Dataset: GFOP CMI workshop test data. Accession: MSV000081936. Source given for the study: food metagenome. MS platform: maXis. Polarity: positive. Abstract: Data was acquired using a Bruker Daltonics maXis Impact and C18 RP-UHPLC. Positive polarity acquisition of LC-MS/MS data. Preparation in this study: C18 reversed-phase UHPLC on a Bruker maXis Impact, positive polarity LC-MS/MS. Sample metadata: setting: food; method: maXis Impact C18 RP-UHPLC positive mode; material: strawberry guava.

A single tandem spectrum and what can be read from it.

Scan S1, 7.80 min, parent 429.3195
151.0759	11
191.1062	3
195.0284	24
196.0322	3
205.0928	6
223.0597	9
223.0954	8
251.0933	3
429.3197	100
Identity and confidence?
Best ion formula, uncertain: C22H46NaO6+. Another ion of the same compound would help confirm this.
